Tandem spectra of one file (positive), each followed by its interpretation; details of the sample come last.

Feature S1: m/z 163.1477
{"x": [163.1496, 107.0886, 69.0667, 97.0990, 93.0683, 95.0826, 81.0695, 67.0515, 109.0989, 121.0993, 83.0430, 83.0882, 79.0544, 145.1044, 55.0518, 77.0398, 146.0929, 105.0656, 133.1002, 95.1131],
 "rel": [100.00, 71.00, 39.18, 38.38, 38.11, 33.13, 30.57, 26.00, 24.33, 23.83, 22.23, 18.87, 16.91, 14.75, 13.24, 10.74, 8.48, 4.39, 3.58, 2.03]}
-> Tentative composition C12H19+. Some main peaks are unassigned, so the spectrum may be mixed. Observed at 21.1 min.

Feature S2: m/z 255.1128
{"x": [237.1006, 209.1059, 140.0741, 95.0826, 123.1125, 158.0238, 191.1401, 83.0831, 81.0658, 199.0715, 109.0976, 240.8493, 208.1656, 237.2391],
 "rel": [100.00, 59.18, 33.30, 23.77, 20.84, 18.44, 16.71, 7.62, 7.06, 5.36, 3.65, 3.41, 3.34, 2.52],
 "ion": ["C15H13N2O+", "C14H13N2+", "", "", "", "", "", "", "", "", "", "", "", ""]}
-> C15H15N2O2+; most likely C15H14N2O2 as [M+H]+. No structure assigned. Observed at 21.1 min.

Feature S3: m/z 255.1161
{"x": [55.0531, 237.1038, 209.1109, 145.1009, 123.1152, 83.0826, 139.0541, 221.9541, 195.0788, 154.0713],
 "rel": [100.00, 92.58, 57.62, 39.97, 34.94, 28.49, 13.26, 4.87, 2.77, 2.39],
 "ion": ["C4H7+", "C12H17N2OS+", "C11H17N2S+", "C11H13+", "C9H15+", "", "", "", "", ""]}
-> Tentative composition C12H19N2O2S+. Observed at 21.2 min.

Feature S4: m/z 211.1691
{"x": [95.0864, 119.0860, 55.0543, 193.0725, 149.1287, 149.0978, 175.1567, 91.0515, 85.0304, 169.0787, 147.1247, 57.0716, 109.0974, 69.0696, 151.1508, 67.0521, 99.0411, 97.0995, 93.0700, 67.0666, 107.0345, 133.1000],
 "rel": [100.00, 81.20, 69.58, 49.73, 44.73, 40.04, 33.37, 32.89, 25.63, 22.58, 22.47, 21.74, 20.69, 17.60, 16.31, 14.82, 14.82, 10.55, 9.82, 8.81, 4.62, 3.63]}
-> Ion formula C13H23O2+; adduct and structure open. Some main peaks are unassigned, so the spectrum may be mixed. Observed at 21.2 min.

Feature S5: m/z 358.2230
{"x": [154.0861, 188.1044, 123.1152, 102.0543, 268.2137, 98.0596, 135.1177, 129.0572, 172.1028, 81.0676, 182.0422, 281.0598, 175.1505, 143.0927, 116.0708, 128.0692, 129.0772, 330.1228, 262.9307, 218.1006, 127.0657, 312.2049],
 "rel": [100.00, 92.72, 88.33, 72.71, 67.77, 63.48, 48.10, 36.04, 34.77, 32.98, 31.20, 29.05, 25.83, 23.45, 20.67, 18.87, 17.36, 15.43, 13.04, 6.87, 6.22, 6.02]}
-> By mass alone: 135.1177 C10H15+, 116.0708 C5H10NO2+, 102.0543 C4H8NO2+. Formula: undetermined. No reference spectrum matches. Observed at 21.3 min.

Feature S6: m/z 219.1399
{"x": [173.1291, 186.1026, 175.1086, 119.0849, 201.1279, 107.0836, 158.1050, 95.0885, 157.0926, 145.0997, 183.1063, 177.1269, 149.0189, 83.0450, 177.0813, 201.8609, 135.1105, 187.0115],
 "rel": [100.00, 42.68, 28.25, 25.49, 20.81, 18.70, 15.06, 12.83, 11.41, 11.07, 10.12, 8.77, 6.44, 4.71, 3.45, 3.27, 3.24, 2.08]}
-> Tentative composition C14H19O2+. A better scan would help confirm this. Some main peaks are unassigned, so the spectrum may be mixed. Observed at 21.4 min.

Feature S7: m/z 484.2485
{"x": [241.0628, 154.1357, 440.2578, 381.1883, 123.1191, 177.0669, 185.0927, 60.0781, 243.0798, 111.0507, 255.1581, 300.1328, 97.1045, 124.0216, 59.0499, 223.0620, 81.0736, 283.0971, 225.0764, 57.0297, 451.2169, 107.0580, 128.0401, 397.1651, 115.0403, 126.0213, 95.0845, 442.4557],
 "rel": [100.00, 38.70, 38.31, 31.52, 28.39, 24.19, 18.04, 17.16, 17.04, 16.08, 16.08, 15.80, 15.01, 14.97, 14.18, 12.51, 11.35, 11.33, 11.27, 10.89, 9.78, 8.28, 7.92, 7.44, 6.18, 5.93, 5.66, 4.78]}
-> Mass differences fit CO2 to 440.2578. By mass alone: 59.0499 C3H7O+. Formula: undetermined. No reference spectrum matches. Observed at 21.5 min.

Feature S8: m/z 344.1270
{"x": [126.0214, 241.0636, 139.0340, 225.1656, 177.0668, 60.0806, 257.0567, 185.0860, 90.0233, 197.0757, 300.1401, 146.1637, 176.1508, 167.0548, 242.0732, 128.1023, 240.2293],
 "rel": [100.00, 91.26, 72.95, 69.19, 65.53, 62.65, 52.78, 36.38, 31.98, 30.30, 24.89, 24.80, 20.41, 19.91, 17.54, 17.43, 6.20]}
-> By mass alone: 60.0806 C3H10N+. Candidate ion formulas, none certain: C15H20F2N3O2S+ (score 0.46, explains 89%); C14H22N3O5S+ (score 0.09, explains 86%). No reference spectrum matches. Observed at 21.5 min.

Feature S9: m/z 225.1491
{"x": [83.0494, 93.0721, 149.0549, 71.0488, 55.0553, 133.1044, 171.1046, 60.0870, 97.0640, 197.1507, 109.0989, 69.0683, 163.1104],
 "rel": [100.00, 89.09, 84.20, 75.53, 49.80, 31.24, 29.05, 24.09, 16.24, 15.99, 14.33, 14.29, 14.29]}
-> By mass alone: 69.0683 C5H9+, 55.0553 C4H7+. Formula: undetermined. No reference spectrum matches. Observed at 21.6 min.

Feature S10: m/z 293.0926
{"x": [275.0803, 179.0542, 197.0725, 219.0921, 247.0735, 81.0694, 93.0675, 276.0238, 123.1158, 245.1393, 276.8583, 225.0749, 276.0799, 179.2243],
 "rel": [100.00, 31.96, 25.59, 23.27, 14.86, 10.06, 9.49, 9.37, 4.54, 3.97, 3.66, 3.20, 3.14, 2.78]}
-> Mass differences fit H2O to 275.0803, C2H2O3 to 219.0921. Candidate ion formulas, none certain: C12H18N2NaO3S+ (score 0.12, explains 79%). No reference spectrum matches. Observed at 21.6 min.

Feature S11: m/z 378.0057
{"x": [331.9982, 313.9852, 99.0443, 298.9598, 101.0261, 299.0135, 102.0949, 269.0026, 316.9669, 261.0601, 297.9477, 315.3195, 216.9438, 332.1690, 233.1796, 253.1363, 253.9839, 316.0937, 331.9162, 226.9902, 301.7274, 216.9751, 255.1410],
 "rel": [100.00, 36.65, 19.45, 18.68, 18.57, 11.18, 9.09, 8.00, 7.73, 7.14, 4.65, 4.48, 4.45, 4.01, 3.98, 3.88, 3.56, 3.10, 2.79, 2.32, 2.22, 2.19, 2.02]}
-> Mass differences fit CH2O2 to 331.9982. Candidate ion formulas, none certain: C11H12N3O8S2+ (score 0.45, explains 77%); C10H8N3O13+ (score 0.34, explains 69%); C16H10Cl2N3O4+ (score 0.10, explains 73%). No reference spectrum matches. Observed at 21.9 min.

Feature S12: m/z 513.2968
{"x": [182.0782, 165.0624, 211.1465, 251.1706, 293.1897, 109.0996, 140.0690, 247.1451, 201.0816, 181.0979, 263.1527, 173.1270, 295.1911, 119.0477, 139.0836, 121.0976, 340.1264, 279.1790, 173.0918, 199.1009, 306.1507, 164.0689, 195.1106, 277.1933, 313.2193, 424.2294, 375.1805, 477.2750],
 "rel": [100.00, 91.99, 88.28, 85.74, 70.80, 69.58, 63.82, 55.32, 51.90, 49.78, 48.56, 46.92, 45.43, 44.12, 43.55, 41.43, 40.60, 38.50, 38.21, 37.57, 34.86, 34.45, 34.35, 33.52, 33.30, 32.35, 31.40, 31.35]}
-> Mass differences fit 2 H2O to 477.2750. Formula: undetermined. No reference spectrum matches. Observed at 21.9 min.

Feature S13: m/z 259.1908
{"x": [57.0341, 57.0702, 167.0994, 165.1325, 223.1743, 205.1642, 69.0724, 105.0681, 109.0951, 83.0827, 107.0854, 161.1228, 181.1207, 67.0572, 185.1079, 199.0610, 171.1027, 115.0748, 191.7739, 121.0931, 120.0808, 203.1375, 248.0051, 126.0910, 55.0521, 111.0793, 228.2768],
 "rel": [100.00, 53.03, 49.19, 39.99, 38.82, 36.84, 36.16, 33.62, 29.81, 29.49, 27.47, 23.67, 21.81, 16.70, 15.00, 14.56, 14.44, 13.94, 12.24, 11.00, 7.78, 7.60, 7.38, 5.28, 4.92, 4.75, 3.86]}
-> C14H27O4+; most likely C14H26O4 as [M+H]+. No structure assigned. Some main peaks are unassigned, so the spectrum may be mixed. Observed at 21.9 min.

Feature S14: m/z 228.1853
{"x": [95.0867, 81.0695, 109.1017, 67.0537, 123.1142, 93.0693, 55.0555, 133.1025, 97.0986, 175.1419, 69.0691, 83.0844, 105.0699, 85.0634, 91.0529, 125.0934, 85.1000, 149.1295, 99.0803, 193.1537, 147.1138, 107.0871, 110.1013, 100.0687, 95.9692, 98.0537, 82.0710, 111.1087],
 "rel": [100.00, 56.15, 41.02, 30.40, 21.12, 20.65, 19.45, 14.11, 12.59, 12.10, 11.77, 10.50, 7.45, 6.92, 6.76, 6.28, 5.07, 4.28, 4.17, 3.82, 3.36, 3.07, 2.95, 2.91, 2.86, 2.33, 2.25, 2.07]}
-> Formula: undetermined. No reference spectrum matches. Observed at 22.0 min.

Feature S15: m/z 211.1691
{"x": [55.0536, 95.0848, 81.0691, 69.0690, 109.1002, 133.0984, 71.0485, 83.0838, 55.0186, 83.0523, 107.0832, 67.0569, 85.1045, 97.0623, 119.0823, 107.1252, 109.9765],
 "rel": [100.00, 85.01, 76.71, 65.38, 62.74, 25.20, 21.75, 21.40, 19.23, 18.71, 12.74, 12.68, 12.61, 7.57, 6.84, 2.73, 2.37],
 "ion": ["C4H7+", "C7H11+", "C6H9+", "C5H9+", "C8H13+", "", "C4H7O+", "C6H11+", "C3H3O+", "", "", "", "", "", "", "", ""]}
-> Tentatively the lipid FA 13:1;O (C13H24O3, [M+H-H2O]+). Observed at 22.0 min.

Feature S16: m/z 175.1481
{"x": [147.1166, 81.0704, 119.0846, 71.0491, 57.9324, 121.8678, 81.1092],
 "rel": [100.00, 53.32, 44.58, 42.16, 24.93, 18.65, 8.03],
 "ion": ["C11H15+", "C6H9+", "C9H11+", "", "", "", ""]}
-> Tentative composition C13H19+. May be an in-source fragment. Observed at 22.0 min.

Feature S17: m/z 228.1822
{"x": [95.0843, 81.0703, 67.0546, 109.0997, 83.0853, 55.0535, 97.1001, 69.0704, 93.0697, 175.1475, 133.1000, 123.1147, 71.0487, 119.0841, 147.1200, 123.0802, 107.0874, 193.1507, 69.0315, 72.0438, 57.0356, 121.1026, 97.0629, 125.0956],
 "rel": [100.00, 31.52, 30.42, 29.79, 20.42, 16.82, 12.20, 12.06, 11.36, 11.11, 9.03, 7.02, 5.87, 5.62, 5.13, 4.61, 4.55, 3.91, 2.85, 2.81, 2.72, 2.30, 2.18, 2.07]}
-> Formula: undetermined. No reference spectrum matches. Observed at 22.0 min.

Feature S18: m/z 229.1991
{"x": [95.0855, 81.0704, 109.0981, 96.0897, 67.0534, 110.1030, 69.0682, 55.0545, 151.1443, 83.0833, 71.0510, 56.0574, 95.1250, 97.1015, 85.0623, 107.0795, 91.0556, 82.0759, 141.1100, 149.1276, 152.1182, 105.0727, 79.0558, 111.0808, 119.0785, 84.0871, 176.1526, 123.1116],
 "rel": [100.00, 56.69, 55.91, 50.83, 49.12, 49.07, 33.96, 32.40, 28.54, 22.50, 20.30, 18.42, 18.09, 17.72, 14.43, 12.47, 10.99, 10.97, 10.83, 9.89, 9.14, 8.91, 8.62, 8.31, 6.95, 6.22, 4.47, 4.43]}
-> Ion formula C13H26NO2+; adduct and structure open. What was isolated is the M+1 isotope of that ion. Observed at 22.0 min.

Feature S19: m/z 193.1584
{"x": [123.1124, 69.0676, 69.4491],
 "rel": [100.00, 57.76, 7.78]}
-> Tentative composition C13H21O+. This ion alone may not settle the call. Some main peaks are unassigned, so the spectrum may be mixed. Observed at 22.0 min.

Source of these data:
Organism: Nocardia sp.
Instrument: 6530A Q-TOF LC/MS
Sample: latitude and longitude as deposited: 26.59 N, 102.03 W; strain: CC227C
Project: Mexican Actinobacterial Isolates
